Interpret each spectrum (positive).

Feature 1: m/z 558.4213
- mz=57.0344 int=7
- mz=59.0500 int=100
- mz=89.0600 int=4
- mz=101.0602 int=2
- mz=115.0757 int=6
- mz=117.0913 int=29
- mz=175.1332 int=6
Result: Tentatively PPG (9), CC(O)COC(C)COC(C)COC(C)COC(C)COC(C)COC(C)COC(C)COC(C)CO (C27H56O10, [M+NH4]+). Confidence 0.58. RT 2682 s.
Ranked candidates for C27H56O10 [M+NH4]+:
- PPG (9), CC(O)COC(C)COC(C)COC(C)COC(C)COC(C)COC(C)COC(C)COC(C)CO: 0.58
- none of these: 0.42

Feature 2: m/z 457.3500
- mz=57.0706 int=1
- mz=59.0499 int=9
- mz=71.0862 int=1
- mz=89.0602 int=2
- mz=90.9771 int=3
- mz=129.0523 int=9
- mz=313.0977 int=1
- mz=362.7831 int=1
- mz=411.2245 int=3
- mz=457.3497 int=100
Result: Fragments with one fitting formula: 89.0602 C4H9O2+, 71.0862 C5H11+. RT 2682 s.

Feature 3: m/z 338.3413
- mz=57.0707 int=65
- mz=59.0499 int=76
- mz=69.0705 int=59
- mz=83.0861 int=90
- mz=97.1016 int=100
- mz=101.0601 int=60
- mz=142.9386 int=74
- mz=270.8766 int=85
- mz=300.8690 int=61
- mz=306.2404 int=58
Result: Ion C22H44NO+, likely [M+H]+ of C22H43NO; structure open. Confidence 0.77. RT 2682 s.

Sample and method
Species: Bathymodiolus gladius
Mass spectrometer: Q Exactive
Preparation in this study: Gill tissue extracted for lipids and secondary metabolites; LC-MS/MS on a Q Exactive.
Sample metadata: material: gill tissue
Data set: Bathymodiolus comp
Keywords: metabolomics
